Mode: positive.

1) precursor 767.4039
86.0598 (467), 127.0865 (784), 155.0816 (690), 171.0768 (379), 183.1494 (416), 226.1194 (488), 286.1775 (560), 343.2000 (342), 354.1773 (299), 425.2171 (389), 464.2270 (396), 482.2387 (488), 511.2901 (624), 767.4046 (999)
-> Fragments with one fitting formula: 171.0768 C7H11N2O3+, 155.0816 C7H11N2O2+, 127.0865 C6H11N2O+, 86.0598 C4H8NO+. No formula scored well. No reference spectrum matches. Retention 3.2 min.

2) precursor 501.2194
70.0651 (174, C4H8N+), 84.0443 (999, C4H6NO+), 86.0964 (297, C5H12N+), 102.0549 (981, C4H8NO2+), 129.0658 (94, C5H9N2O2+), 130.0499 (457, C5H8NO3+), 148.0604 (610, C5H10NO4+), 197.1285 (981, C10H17N2O2+), 213.0872 (78, C9H13N2O4+), 225.1236 (256, C11H17N2O3+), 241.0821 (599, C10H13N2O5+), 259.0926 (799, C10H15N2O6+), 277.1034 (74, C10H17N2O7+), 354.1659 (99, C16H24N3O6+ loss of C5H9NO4)
-> C21H33N4O10+; most likely C21H32N4O10 as [M+H]+. No structure assigned. Confidence 0.88. Retention 3.2 min.
Structure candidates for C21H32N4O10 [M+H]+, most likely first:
CC(C)CC(NC(=O)C1CCC(=O)N1)C(=O)NC(CCC(=O)O)C(=O)NC(CCC(=O)O)C(=O)O (in silico): 0.13
CCC(C)C(NC(=O)C1CCC(=O)N1)C(=O)NC(CCC(=O)O)C(=O)NC(CCC(=O)O)C(=O)O (in silico): 0.05
other: 0.82

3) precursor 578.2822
84.0806 (176, C5H10N+), 86.0599 (212, C4H8NO+), 86.0963 (569, C5H12N+), 116.0705 (444, C5H10NO2+), 136.0756 (999, C8H10NO+), 159.0764 (155, C6H11N2O3+), 229.1185 (389, C10H17N2O4+), 249.1599 (155, C14H21N2O2+), 279.1346 (468, C14H19N2O4+), 300.1559 (257, C13H22N3O5+), 305.1140 (174), 350.1348 (260, C16H20N3O6+), 435.2243 (359, C21H31N4O6+ loss of C6H9NO3), 463.2188 (178, C22H31N4O7+ loss of C5H9NO2)
-> Tentatively CC(C)CC(NC(=O)C(CC(=O)O)NC(=O)C(N)Cc1ccc(O)cc1)C(=O)NC(C)C(=O)N1CCCC1C(=O)O or a related isomer (C27H39N5O9, [M+H]+). Confidence 0.52. Retention 3.2 min.

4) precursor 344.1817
70.0654 (63, C4H8N+), 86.0605 (144, C4H8NO+), 86.0969 (67, C5H12N+), 87.0445 (140, C4H7O2+), 89.0602 (127, C4H9O2+), 90.0635 (41), 104.0711 (57, C4H10NO2+), 133.0868 (60), 137.0970 (58), 141.0555 (72, C7H9O3+), 146.0934 (999), 181.0872 (56), 203.1046 (40), 344.1854 (178, precursor)
-> C15H26N3O6+; most likely C15H27N3O7 as [M+H-H2O]+. No structure assigned. This scan alone may not settle the call. Confidence 0.82. Retention 3.2 min.

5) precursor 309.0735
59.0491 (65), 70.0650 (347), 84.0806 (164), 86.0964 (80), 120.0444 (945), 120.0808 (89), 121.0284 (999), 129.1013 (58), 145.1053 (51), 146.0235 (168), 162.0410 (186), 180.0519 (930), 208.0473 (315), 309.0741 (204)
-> Fragments with one fitting formula: 162.0410 C6H4N5O+, 120.0808 C8H10N+, 86.0964 C5H12N+, 84.0806 C5H10N+, 70.0650 C4H8N+, 59.0491 C3H7O+. Formula candidates: C14H9N6O3+ 0.32. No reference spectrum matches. Retention 3.2 min.

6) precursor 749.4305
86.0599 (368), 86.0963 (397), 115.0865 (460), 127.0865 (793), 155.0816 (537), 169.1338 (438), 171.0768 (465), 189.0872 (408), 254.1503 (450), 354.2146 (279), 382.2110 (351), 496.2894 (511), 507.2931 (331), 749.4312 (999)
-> Fragments with one fitting formula: 169.1338 C9H17N2O+, 155.0816 C7H11N2O2+, 127.0865 C6H11N2O+, 115.0865 C5H11N2O+, 86.0963 C5H12N+, 86.0599 C4H8NO+. No formula scored well. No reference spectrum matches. Retention 3.2 min.

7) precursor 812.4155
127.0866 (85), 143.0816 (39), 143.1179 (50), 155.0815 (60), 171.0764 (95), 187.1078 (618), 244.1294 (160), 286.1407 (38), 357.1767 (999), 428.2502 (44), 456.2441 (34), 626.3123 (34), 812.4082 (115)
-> Fragments with one fitting formula: 171.0764 C7H11N2O3+, 155.0815 C7H11N2O2+, 143.1179 C7H15N2O+, 127.0866 C6H11N2O+. No formula scored well. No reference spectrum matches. Retention 3.2 min.

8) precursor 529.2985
72.0811 (614, C4H10N+), 84.0812 (174, C5H10N+), 86.0605 (395, C4H8NO+), 86.0969 (273, C5H12N+), 116.0711 (143, C5H10NO2+), 127.0879 (112), 129.1032 (181), 143.0825 (258), 143.1190 (141), 171.0778 (999), 189.1254 (165, C11H15N3+•), 242.1521 (142, C14H18N4+•), 270.1478 (556, C17H20NO2+), 359.1963 (978, C20H27N2O4+ loss of C3H14N4O4)
-> C23H41N6O8+; most likely C23H40N6O8 as [M+H]+. No structure assigned. Class: Carboxylic acids and derivatives. Confidence 0.86. Retention 3.2 min.

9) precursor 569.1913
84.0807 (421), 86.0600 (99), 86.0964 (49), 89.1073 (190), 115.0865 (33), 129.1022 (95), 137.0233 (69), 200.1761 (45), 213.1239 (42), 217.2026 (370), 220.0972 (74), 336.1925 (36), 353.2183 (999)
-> Fragments with one fitting formula: 129.1022 C6H13N2O+, 89.1073 C4H13N2+, 86.0600 C4H8NO+, 84.0807 C5H10N+. No formula scored well. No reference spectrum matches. Retention 3.2 min.

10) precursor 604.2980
86.0598 (250, C4H8NO+), 86.0962 (265, C5H12N+), 116.0703 (549, C5H10NO2+), 136.0755 (644, C8H10NO+), 159.0914 (366, C10H11N2+), 169.1333 (932, C9H17N2O+), 197.1282 (428, C10H17N2O2+), 227.1024 (864, C10H15N2O4+), 233.1282 (999, C13H17N2O2+), 261.1232 (913, C14H17N2O3+), 326.1705 (654, C15H24N3O5+), 360.1912 (470, C19H26N3O4+), 461.2386 (240, C23H33N4O6+ loss of C6H9NO3), 489.2326 (683, C24H33N4O7+ loss of C5H9NO2)
-> Likely beta-casochemotide-1, CC(C)C(NC(=O)C1CCCN1C(=O)C(N)Cc1ccc(O)cc1)C(=O)NC(CCC(=O)O)C(=O)N1CCCC1C(=O)O or a close isomer (C29H41N5O9, [M+H]+). Confidence 0.76. Retention 3.2 min.
Structure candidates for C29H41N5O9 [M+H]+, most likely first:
beta-casochemotide-1, CC(C)C(NC(=O)C1CCCN1C(=O)C(N)Cc1ccc(O)cc1)C(=O)NC(CCC(=O)O)C(=O)N1CCCC1C(=O)O: 0.76
other: 0.24

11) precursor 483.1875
70.0648 (983, C4H8N+), 72.0804 (195, C4H10N+), 84.0805 (258, C5H10N+), 85.0393 (196, C3H5N2O+), 86.0961 (213, C5H12N+), 116.0703 (128, C5H10NO2+), 132.0805 (156, C9H10N+), 136.0755 (734, C8H10NO+), 159.0915 (424, C10H11N2+), 187.0867 (173, C11H11N2O+), 191.0815 (999, C10H11N2O2+), 303.0986 (332), 322.1558 (453, C21H22O3+•), 350.1510 (235, C22H22O4+•)
-> Ion formula probably C24H27N4O7+. Another ion of the same compound would help confirm this. Confidence 0.62. Retention 3.2 min.

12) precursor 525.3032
70.0651 (999, C4H8N+), 72.0807 (209, C4H10N+), 84.0807 (69, C5H10N+), 86.0963 (233, C5H12N+), 116.0705 (77, C5H10NO2+), 127.0865 (882, C6H11N2O+), 155.0813 (537, C7H11N2O2+), 169.1334 (106, C9H17N2O+), 215.1389 (877, C10H19N2O3+), 236.1392 (147, C12H18N3O2+), 254.1496 (149, C12H20N3O3+), 272.1604 (543, C12H22N3O4+), 311.1713 (123, C14H23N4O4+), 525.2990 (171, precursor)
-> Ion formula probably C24H41N6O7+. Confidence 0.72. Retention 3.2 min.

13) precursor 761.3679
86.0599 (406, C4H8NO+), 89.1072 (247, C4H13N2+), 115.0864 (227, C5H11N2O+), 127.0866 (279, C6H11N2O+), 155.0815 (188, C7H11N2O2+), 171.0765 (263, C7H11N2O3+), 223.1449 (192, C12H19N2O2+), 247.1771 (231, C10H23N4O3+), 334.2093 (255), 590.2808 (879), 622.2939 (828), 687.3689 (805), 743.3452 (225), 761.3706 (999, precursor)
-> Ion formula probably C31H53N8O14+. The call may need more than this one scan. Confidence 0.58. Retention 3.2 min.

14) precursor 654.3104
86.0600 (66, C4H8NO+), 86.0964 (145, C5H12N+), 115.0865 (304, C5H11N2O+), 127.0865 (52, C6H11N2O+), 198.1237 (101, C9H16N3O2+), 212.1030 (53, C9H14N3O3+), 226.1188 (748, C10H16N3O3+), 258.1084 (164, C10H16N3O5+), 259.0924 (106, C10H15N2O6+), 276.1191 (77), 355.1614 (66, C15H23N4O6+), 356.1450 (333, C15H22N3O7+), 373.1721 (999, C15H25N4O7+), 396.2249 (66)
-> C28H44N7O11+; most likely C28H43N7O11 as [M+H]+. No structure assigned. Confidence 0.83. Retention 3.3 min.

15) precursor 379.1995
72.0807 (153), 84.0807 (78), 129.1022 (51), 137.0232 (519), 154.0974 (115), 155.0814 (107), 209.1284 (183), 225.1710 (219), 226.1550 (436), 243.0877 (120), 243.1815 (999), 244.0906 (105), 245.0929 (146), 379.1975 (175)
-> Fragments with one fitting formula: 155.0814 C7H11N2O2+, 154.0974 C7H12N3O+, 129.1022 C6H13N2O+, 84.0807 C5H10N+, 72.0807 C4H10N+. No formula scored well. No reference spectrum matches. Retention 3.3 min.

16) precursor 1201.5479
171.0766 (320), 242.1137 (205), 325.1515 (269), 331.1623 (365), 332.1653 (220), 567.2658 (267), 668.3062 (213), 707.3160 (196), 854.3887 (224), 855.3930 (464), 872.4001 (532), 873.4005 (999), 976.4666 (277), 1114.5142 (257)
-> Fragments with one fitting formula: 171.0766 C7H11N2O3+. No formula scored well. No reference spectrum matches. Retention 3.3 min.

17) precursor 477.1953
70.0650 (999, C4H8N+), 72.0806 (263, C4H10N+), 86.0962 (62, C5H12N+), 116.0705 (103, C5H10NO2+), 127.0864 (111, C6H11N2O+), 169.1335 (226, C9H17N2O+), 187.1077 (299, C8H15N2O3+), 197.1285 (140, C10H17N2O2+), 231.0741 (299, C10H12N2NaO3+), 249.0857 (142), 332.1214 (89, C14H19N3NaO5+ loss of C6H11NO3), 360.1159 (96, C15H19N3NaO6+ loss of C5H11NO2), 378.1276 (985, C15H21N3NaO7+ loss of C5H9NO), 477.1949 (366, precursor)
-> C20H30N4NaO8+; most likely C20H30N4O8 as [M+Na]+. No structure assigned. Another ion of the same compound would help confirm this. Confidence 0.74. Retention 3.3 min.

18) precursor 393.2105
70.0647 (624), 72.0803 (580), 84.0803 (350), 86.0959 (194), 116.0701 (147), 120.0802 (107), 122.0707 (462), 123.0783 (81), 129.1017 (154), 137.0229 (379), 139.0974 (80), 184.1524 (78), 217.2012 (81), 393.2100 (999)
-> Fragments with one fitting formula: 139.0974 C6H11N4+, 137.0229 C7H5O3+, 129.1017 C6H13N2O+, 122.0707 C6H8N3+, 120.0802 C8H10N+, 116.0701 C5H10NO2+, 86.0959 C5H12N+, 84.0803 C5H10N+, 72.0803 C4H10N+, 70.0647 C4H8N+. No formula scored well. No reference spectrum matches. Retention 3.3 min.

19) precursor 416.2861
70.0649 (799), 72.0806 (907), 73.0838 (126), 84.0807 (178), 86.0598 (242), 86.0962 (483), 89.0595 (999, C4H9O2+), 99.0438 (114, C5H7O2+), 102.0913 (117), 110.0710 (140), 116.0704 (191), 133.0859 (597), 144.1131 (126), 168.1021 (125, C9H14NO2+)
-> Ion formula probably C18H42NO9+. Class: Organooxygen compounds. This scan alone may not settle the call. Confidence 0.82. Retention 3.3 min.

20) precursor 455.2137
70.0650 (910, C4H8N+), 72.0806 (386, C4H10N+), 84.0442 (564, C4H6NO+), 102.0548 (723, C4H8NO2+), 118.0860 (214, C5H12NO2+), 155.1177 (46, C8H15N2O+), 181.0971 (536, C9H13N2O2+), 183.1127 (925, C9H15N2O2+), 191.0813 (52, C10H11N2O2+), 209.0920 (441, C10H13N2O3+), 211.1076 (66, C10H15N2O3+), 229.1182 (999, C10H17N2O4+), 247.1289 (55, C10H19N2O5+), 338.1342 (156, C15H20N3O6+ loss of C5H11NO2)
-> C20H31N4O8+; most likely C20H30N4O8 as [M+H]+. No structure assigned. Confidence 0.87. Retention 3.3 min.
Structure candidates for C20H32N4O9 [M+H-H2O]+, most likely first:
CC(C)C(NC(=O)C(CCC(=O)O)NC(=O)C1CCCN1C(=O)C(N)CCC(=O)O)C(=O)O (in silico): 0.10
other: 0.90

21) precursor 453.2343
70.0648 (118, C4H8N+), 72.0805 (621, C4H10N+), 84.0805 (999, C5H10N+), 89.1070 (179, C4H13N2+), 98.0597 (45, C5H8NO+), 129.1019 (48, C6H13N2O+), 137.0232 (42, C7H5O3+), 217.2025 (79, C10H25N4O+), 220.0969 (242, C12H14NO3+), 229.1183 (47, C10H17N2O4+), 317.2187 (133, C14H29N4O4+ loss of C7H4O3), 353.2184 (121, C17H29N4O4+ loss of C4H4O3), 421.2086 (39), 453.2341 (131, precursor)
-> Ion formula probably C21H33N4O7+. Another ion of the same compound would help confirm this. Confidence 0.74. Retention 3.3 min.

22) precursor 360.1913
70.0650 (999, C4H8N+), 116.0706 (131, C5H10NO2+), 120.0808 (308, C8H10N+), 213.1240 (385, C10H17N2O3+ loss of C9H9NO), 217.1343 (181, C13H17N2O+ loss of C6H9NO3), 245.1294 (57)
-> Likely Phe-Pro-Pro, NC(Cc1ccccc1)C(=O)N1CCCC1C(=O)N1CCCC1C(=O)O or a close isomer (C19H25N3O4, [M+H]+). Confidence 0.73. Retention 3.3 min.
Structure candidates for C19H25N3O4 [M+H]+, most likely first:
Phe-Pro-Pro, NC(Cc1ccccc1)C(=O)N1CCCC1C(=O)N1CCCC1C(=O)O: 0.73
other: 0.27

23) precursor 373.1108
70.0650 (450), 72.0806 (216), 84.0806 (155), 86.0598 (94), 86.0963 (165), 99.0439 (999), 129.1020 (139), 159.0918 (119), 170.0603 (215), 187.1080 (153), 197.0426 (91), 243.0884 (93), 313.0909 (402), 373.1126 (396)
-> Fragments with one fitting formula: 159.0918 C10H11N2+, 129.1020 C6H13N2O+, 99.0439 C5H7O2+, 86.0963 C5H12N+, 86.0598 C4H8NO+, 84.0806 C5H10N+, 72.0806 C4H10N+, 70.0650 C4H8N+. Formula candidates: C12H17N6O8+ 0.18. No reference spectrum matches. Retention 3.4 min.

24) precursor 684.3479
110.0712 (338, C5H8N3+), 155.0928 (147, C6H11N4O+), 171.0765 (106, C7H11N2O3+), 191.0815 (246, C10H11N2O2+), 229.1549 (243, C11H21N2O3+), 266.1252 (249, C11H16N5O3+), 346.1512 (524), 363.1778 (562, C16H23N6O4+), 399.2249 (290, C19H27N8O2+), 446.2148 (230, C20H28N7O5+), 474.2092 (999, C21H28N7O6+), 571.2625 (159, C26H35N8O7+ loss of C6H11NO), 656.3508 (133, C31H46N9O7+ loss of CO), 684.3478 (293, precursor)
-> Ion formula probably C32H46N9O8+. Confidence 0.64. Retention 3.4 min.

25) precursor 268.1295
59.0491 (156, C3H7O+), 60.0525 (43), 89.0596 (167, C4H9O2+ loss of C8H9N3O2), 90.0630 (66), 98.0599 (81, C5H8NO+ loss of C7H10N2O3), 119.0603 (104, C7H7N2+ loss of C5H11NO4), 136.0618 (108), 137.0234 (30), 138.0549 (410, C7H8NO2+ loss of C5H10N2O2), 149.0709 (92, C8H9N2O+ loss of C4H9NO3), 152.0705 (323, C8H10NO2+ loss of C4H8N2O2), 153.0784 (999, C8H11NO2+•), 165.0659 (191, C8H9N2O2+ loss of C4H9NO2), 268.1292 (63, precursor)
-> C12H18N3O4+; most likely C12H17N3O4 as [M+H]+. No structure assigned. Confidence 0.71. Retention 3.4 min.

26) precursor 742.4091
86.0612 (104), 86.0975 (83), 129.1042 (113), 147.0787 (188, C8H9N3+•), 171.0792 (112, C10H9N3+•), 197.1680 (78), 204.1014 (108, C12H14NO2+), 299.2139 (68, C8H27N8O4+), 313.1930 (98, C8H25N8O5+), 317.1514 (999, C18H17N6+), 327.2089 (91, C9H27N8O5+), 398.2845 (136), 426.2798 (143), 742.4080 (90, precursor)
-> Ion formula probably C32H56N9O11+. This scan alone may not settle the call. Confidence 0.76. Retention 3.4 min.

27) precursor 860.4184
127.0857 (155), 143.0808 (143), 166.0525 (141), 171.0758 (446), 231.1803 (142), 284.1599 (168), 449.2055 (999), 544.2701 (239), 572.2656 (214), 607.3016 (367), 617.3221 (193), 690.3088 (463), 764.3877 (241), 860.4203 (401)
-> Fragments with one fitting formula: 171.0758 C7H11N2O3+. No formula scored well. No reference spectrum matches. Retention 3.4 min.

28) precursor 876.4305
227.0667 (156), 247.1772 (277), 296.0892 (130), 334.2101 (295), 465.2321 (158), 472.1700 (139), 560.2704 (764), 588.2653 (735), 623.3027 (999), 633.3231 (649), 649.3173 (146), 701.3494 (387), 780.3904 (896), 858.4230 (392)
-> No formula scored well. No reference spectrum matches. Retention 3.4 min.

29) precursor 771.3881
127.0866 (38), 155.0814 (33), 159.1129 (112, C7H15N2O2+), 171.0765 (90, C7H11N2O3+), 187.1080 (47, C8H15N2O3+), 229.1551 (621, C11H21N2O3+), 244.1295 (48), 268.1297 (35), 286.1769 (121, C14H20N7+), 353.2189 (43), 399.2250 (999, C19H27N8O2+), 771.3872 (137, precursor)
-> Ion formula probably C33H55N8O13+. Confidence 0.54. Retention 3.4 min.

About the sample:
Organism: Burkholderia
Acquired on: Orbitrap ID-X
Method: Orbitrap ID-X LC-MS/MS
Medium: M9
Extract: XAD resin
Project: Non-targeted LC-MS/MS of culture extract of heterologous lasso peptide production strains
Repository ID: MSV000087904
